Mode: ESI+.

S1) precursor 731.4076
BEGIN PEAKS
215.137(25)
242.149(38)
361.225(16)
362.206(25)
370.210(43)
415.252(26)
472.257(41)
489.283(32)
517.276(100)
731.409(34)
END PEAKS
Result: Ion C35H55N8O9+, likely [M+H]+ of C35H54N8O9; structure open. Confidence 0.76. Eluted at 4.0 min.
Annotated peaks: 731.409 = precursor; 472.257 = C24H34N5O5+; 242.149 = C11H20N3O3+

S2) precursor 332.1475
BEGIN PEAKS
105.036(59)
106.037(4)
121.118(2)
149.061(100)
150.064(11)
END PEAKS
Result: Composition C18H22NO5+; not identified further. A better scan would help confirm this. Some main peaks are unassigned, so the spectrum may be mixed. Eluted at 6.2 min.

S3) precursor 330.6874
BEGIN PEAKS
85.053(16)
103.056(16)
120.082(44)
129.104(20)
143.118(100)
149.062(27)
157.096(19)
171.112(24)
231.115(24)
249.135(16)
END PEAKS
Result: Unassigned. Eluted at 4.0 min.

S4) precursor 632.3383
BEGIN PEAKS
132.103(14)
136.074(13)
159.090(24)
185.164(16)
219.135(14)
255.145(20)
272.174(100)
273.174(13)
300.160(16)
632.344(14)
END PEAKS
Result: Tentative composition C30H46N7O8+. Confidence 0.72. Eluted at 3.8 min.
Annotated peaks: 632.344 = precursor; 272.174 = C16H22N3O+; 255.145 = C11H19N4O3+; 185.164 = C10H21N2O+

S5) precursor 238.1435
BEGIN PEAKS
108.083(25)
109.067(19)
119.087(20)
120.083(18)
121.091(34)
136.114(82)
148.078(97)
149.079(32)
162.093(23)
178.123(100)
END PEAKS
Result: Tentative composition C13H20NO3+. A better scan would help confirm this. Some main peaks are unassigned, so the spectrum may be mixed. Eluted at 5.1 min.

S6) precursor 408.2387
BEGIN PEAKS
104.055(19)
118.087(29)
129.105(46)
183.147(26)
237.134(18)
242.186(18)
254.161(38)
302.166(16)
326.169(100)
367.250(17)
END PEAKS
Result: Fragments with one fitting formula: 118.087 C5H12NO2+. Eluted at 3.8 min.

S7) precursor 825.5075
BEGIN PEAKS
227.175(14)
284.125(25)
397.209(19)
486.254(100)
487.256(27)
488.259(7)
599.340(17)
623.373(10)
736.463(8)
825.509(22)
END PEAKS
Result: Tentative composition C39H69N8O11+. Confidence 0.76. Eluted at 4.1 min.
Annotated peaks: 825.509 = precursor; 736.463 = C36H62N7O9+ loss of C3H7NO2; 227.175 = C12H23N2O2+

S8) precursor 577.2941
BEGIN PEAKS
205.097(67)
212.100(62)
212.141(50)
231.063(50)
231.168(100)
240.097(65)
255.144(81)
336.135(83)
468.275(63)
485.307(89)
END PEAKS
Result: No annotation. Eluted at 3.8 min.

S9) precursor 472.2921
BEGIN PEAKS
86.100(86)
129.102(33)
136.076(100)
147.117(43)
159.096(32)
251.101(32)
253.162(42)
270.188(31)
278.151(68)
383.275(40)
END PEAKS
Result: Fragments with one fitting formula: 147.117 C11H15+, 136.076 C8H10NO+. Often a marker: 136.076 (tyrosine immonium); isomers are possible. Eluted at 4.1 min.

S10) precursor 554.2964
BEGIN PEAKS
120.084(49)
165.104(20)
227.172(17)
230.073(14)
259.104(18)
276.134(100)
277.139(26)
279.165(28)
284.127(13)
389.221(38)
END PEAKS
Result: Tentative composition C29H40N5O6+. Confidence 0.58. Eluted at 4.3 min.
Ranked candidates for C29H39N5O6 [M+H]+: 8% CC(C)CC(NC(=O)C(CCC(N)=O)NC(=O)C(N)Cc1ccccc1)C(=O)NC(Cc1ccccc1)C(=O)O (in silico); 3% CCC(C)C(NC(=O)C(CCC(N)=O)NC(=O)C(N)Cc1ccccc1)C(=O)NC(Cc1ccccc1)C(=O)O (in silico); 89% not listed
Annotated peaks: 389.221 = C25H29N2O2+ loss of C4H11N3O4; 284.127 = C17H18NO3+; 279.165 = C10H23N4O5+; 276.134 = C14H18N3O3+; 230.073 = C17H10O+•

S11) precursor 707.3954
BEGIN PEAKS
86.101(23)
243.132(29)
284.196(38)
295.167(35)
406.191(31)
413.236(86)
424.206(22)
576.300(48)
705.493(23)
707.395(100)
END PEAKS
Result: Tentative composition C34H55N6O10+. Confidence 0.58. Eluted at 4.0 min.
Ranked candidates for C34H54N6O10 [M+H]+: 15% CC(C)CC(N)C(=O)NC(C(=O)NC(CCC(=O)O)C(=O)NC(C)C(=O)NC(CC(C)C)C(=O)NC(Cc1ccc(O)cc1)C(=O)O)C(C)C; 11% CC(C)CC(NC(=O)C(Cc1ccc(O)cc1)NC(=O)C(CC(C)C)NC(=O)C(C)NC(=O)C(CCC(=O)O)NC(=O)C(N)C(C)C)C(=O)O; 74% not listed
Annotated peaks: 707.395 = precursor; 576.300 = C28H42N5O8+ loss of C6H13NO2; 424.206 = C20H30N3O7+; 406.191 = C15H28N5O8+; 284.196 = C14H26N3O3+; 243.132 = C11H19N2O4+

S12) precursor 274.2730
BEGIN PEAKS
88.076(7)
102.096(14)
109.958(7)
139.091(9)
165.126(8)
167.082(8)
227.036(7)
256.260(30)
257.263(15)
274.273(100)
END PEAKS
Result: Tentative composition C16H36NO2+. Eluted at 5.6 min.

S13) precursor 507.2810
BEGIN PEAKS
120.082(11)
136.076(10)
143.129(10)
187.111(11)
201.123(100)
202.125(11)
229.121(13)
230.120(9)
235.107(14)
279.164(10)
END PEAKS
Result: Ion C25H39N4O7+, likely [M+H]+ of C25H38N4O7; structure open. A better scan would help confirm this. Confidence 0.72. Eluted at 4.2 min.
Ranked candidates for C25H38N4O7 [M+H]+: 17% CC(C)CC(NC(=O)C(NC(=O)C(N)CCC(=O)O)C(C)C)C(=O)NC(Cc1ccccc1)C(=O)O; 83% not listed
Annotated peaks: 279.164 = C10H23N4O5+; 235.107 = C12H15N2O3+; 229.121 = C15H17O2+; 201.123 = C9H17N2O3+; 187.111 = C13H15O+; 143.129 = C6H15N4+; 136.076 = C8H10NO+

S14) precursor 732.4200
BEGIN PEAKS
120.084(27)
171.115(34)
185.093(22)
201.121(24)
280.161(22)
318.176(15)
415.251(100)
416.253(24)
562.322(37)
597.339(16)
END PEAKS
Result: Tentative composition C36H58N7O9+. A better scan would help confirm this. Confidence 0.66. Eluted at 4.1 min.
Annotated peaks: 318.176 = C12H24N5O5+; 280.161 = C9H22N5O5+; 185.093 = C8H13N2O3+

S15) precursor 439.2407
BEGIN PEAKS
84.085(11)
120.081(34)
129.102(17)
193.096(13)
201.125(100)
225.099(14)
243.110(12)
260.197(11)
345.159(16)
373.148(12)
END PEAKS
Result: Tentative composition C22H35N2O7+. A better scan would help confirm this. Eluted at 3.7 min.

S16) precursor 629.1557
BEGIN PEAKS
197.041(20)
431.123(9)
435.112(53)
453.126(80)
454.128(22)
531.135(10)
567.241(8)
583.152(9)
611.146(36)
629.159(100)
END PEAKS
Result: Neutral losses: H2O to 611.146, CH2O2 to 583.152, C6H8O6 to 453.126. Eluted at 5.8 min.

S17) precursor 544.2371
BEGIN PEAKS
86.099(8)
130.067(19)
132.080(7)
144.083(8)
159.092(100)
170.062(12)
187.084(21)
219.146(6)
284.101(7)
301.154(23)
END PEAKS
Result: Ion C26H34N5O8+, likely [M+H]+ of C26H33N5O8; structure open. A better scan would help confirm this. Confidence 0.71. Eluted at 4.1 min.
Annotated peaks: 301.154 = C17H21N2O3+; 284.101 = C15H14N3O3+; 219.146 = C8H19N4O3+; 159.092 = C10H11N2+; 132.080 = C9H10N+

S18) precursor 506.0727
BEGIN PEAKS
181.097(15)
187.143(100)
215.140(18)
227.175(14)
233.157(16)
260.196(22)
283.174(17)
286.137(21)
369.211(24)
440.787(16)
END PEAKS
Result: Not annotated. Eluted at 4.2 min.

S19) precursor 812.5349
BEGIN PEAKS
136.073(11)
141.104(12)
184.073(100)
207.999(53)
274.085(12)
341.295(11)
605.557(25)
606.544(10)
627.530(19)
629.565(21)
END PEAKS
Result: Tentatively the lipid PS 38:4 (C44H78NO10P, [M+H]+). A better scan would help confirm this. Confidence 0.64. Eluted at 5.8 min.
Annotated peaks: 606.544 = C38H72NO4+; 207.999 = C5H7NO6P+

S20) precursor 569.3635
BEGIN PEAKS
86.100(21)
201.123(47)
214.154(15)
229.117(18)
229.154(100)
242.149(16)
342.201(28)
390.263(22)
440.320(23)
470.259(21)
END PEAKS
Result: Tentative composition C27H49N6O7+. A better scan would help confirm this. Confidence 0.80. Eluted at 4.6 min.
Annotated peaks: 470.259 = C21H36N5O7+ loss of C6H13N; 342.201 = C16H28N3O5+; 242.149 = C11H20N3O3+; 229.154 = C11H21N2O3+; 229.117 = C10H17N2O4+; 214.154 = C10H20N3O2+; 201.123 = C9H17N2O3+

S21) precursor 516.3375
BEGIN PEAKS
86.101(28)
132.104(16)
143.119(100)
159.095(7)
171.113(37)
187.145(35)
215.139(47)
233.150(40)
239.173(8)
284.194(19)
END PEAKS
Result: Ion C24H46N5O7+, likely [M+H]+ of C24H45N5O7; structure open. Likely class: Carboxylic acids and derivatives. Confidence 0.93. Eluted at 4.0 min.
Annotated peaks: 284.194 = C9H26N5O5+; 233.150 = C10H21N2O4+; 215.139 = C10H19N2O3+; 187.145 = C9H19N2O2+; 171.113 = C8H15N2O2+

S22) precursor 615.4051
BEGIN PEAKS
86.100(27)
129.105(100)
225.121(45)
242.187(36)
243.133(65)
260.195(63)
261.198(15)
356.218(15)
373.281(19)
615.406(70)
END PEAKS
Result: Ion C29H55N6O8+, likely [M+H]+ of C29H54N6O8; structure open. Likely class: Carboxylic acids and derivatives. Confidence 0.91. Eluted at 4.1 min.
Annotated peaks: 615.406 = precursor; 373.281 = C18H37N4O4+; 356.218 = C17H30N3O5+

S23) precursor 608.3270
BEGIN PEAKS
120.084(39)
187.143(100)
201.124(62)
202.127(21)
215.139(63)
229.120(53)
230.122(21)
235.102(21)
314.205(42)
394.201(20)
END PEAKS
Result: Tentative composition C29H46N5O9+. Confidence 0.83. Eluted at 3.8 min.
Ranked candidates for C29H45N5O9 [M+H]+: 7% CC(C)CC(NC(=O)C(CC(C)C)NC(=O)C(CO)NC(=O)C(N)Cc1ccccc1)C(=O)NC(CCC(=O)O)C(=O)O; 5% CCC(C)C(NC(=O)C(N)C(C)O)C(=O)NC(C(=O)NC(CCC(=O)O)C(=O)NC(Cc1ccccc1)C(=O)O)C(C)C (in silico); 88% not listed
Annotated peaks: 394.201 = C21H30O7+•; 314.205 = C15H28N3O4+; 235.102 = C7H15N4O5+; 215.139 = C10H19N2O3+; 201.124 = C9H17N2O3+; 187.143 = C9H19N2O2+

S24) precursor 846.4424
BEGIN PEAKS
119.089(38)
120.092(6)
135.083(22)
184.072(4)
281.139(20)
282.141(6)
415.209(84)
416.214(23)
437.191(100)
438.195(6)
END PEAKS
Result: Tentative composition C48H64NO12+. This ion alone may not settle the call. Confidence 0.68. Eluted at 6.1 min.
Annotated peaks: 415.209 = C24H31O6+; 281.139 = C15H21O5+

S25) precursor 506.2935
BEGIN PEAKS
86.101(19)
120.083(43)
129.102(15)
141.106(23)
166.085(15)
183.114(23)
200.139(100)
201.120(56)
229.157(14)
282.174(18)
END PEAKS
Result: Tentative composition C25H40N5O6+. A better scan would help confirm this. Confidence 0.75. Eluted at 4.1 min.
Annotated peaks: 282.174 = C18H22N2O+•; 229.157 = C16H21O+; 200.139 = C9H18N3O2+; 183.114 = C9H15N2O2+; 166.085 = C9H12NO2+; 129.102 = C6H13N2O+

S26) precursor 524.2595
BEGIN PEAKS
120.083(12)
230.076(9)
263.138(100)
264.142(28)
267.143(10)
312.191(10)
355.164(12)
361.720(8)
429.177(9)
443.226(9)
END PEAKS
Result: Tentative composition C30H38NO7+. A better scan would help confirm this. Eluted at 4.4 min.

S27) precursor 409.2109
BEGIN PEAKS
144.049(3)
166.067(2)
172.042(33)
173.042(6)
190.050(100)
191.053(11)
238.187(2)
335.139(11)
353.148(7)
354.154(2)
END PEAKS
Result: Tentative composition C24H29N2O4+. A better scan would help confirm this. Confidence 0.69. Eluted at 5.6 min.
Annotated peaks: 353.148 = C20H21N2O4+ loss of C4H8; 335.139 = C20H19N2O3+ loss of C4H10O; 190.050 = C10H8NO3+

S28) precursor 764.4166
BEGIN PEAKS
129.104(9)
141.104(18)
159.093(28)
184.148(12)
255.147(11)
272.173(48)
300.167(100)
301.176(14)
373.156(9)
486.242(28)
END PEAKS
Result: Tentative composition C43H54N7O6+. A better scan would help confirm this. Confidence 0.76. Eluted at 5.3 min.
Ranked candidates for C43H53N7O6 [M+H]+: 7% CC(C)CC(NC(=O)C(CC(C)C)NC(=O)C(Cc1c[nH]c2ccccc12)NC(=O)C(Cc1ccccc1)NC(=O)C(N)Cc1c[nH]c2ccccc12)C(=O)O; 6% CCC(C)C(NC(=O)C(N)Cc1c[nH]c2ccccc12)C(=O)NC(Cc1c[nH]c2ccccc12)C(=O)NC(CC(C)C)C(=O)NC(Cc1ccccc1)C(=O)O (in silico); 4% CCC(C)C(NC(=O)C(N)Cc1c[nH]c2ccccc12)C(=O)NC(Cc1ccccc1)C(=O)NC(CC(C)C)C(=O)NC(Cc1c[nH]c2ccccc12)C(=O)O (in silico); 83% not listed

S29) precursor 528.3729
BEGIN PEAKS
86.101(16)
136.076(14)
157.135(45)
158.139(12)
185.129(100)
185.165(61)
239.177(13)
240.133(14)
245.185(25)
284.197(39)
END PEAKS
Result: Tentative composition C26H50N5O6+. A better scan would help confirm this. Confidence 0.79. Eluted at 4.2 min.
Ranked candidates for C26H49N5O6 [M+H]+: 11% CC(C)CC(N)C(=O)NC(C(=O)NC(C)C(=O)NC(CC(C)C)C(=O)NC(CC(C)C)C(=O)O)C(C)C; 89% not listed
Annotated peaks: 284.197 = C14H26N3O3+; 245.185 = C12H25N2O3+; 240.133 = C11H18N3O3+; 185.165 = C10H21N2O+; 185.129 = C9H17N2O2+; 136.076 = C8H10NO+

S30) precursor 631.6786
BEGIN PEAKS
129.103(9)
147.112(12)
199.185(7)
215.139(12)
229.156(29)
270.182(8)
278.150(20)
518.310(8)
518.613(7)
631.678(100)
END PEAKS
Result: Fragments with one fitting formula: 147.112 C6H15N2O2+, 129.103 C6H13N2O+. Eluted at 4.2 min.

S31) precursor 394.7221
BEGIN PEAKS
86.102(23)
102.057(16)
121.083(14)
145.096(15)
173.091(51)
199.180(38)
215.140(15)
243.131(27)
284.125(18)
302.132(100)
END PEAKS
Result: Fragments with one fitting formula: 145.096 C6H13N2O2+. Eluted at 4.1 min.

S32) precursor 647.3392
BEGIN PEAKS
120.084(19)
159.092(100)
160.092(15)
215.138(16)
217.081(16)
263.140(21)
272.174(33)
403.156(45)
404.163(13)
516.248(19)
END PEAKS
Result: Tentative composition C31H47N6O9+. A better scan would help confirm this. Confidence 0.69. Eluted at 4.2 min.
Annotated peaks: 516.248 = C30H34N3O5+ loss of CH13N3O4; 404.163 = C16H26N3O9+; 403.156 = C14H23N6O8+; 272.174 = C16H22N3O+; 263.140 = C14H19N2O3+; 215.138 = C10H19N2O3+; 159.092 = C10H11N2+

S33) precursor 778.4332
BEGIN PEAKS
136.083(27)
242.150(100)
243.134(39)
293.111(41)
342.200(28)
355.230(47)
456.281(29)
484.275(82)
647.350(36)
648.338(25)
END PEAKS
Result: Ion C37H60N7O11+, likely [M+H]+ of C37H59N7O11; structure open. A better scan would help confirm this. Confidence 0.86. Eluted at 4.1 min.
Annotated peaks: 242.150 = C11H20N3O3+

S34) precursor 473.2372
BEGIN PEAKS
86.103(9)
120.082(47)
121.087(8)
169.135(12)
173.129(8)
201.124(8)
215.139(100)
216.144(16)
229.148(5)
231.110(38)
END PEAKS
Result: Ion C24H33N4O6+, likely [M+H]+ of C24H32N4O6; structure open. Confidence 0.88. Eluted at 3.9 min.
Ranked candidates: 17% CC(C)C(NC(=O)C1CCCN1C(=O)C(Cc1ccccc1)NC(=O)C1CCC(=O)N1)C(=O)O as [M+H]+ (in silico); 3% CC(C)C(NC(=O)C1CCCN1C(=O)C(Cc1ccccc1)NC(=O)C(N)CCC(=O)O)C(=O)O as [M+H-H2O]+ (in silico); 80% not listed
Annotated peaks: 215.139 = C10H19N2O3+; 201.124 = C9H17N2O3+; 173.129 = C8H17N2O2+

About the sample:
Species: Homo sapiens
Acquired on: maXis
Study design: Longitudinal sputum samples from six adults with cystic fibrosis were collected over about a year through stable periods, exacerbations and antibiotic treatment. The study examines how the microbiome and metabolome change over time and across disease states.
Material: sputum
Clinical group: cystic fibrosis
Method: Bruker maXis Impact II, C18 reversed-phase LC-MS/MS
Extract: ethyl acetate and methanol
Title: Longitudinal CF Sputum Samples
Keywords: Cystic Fibrosis
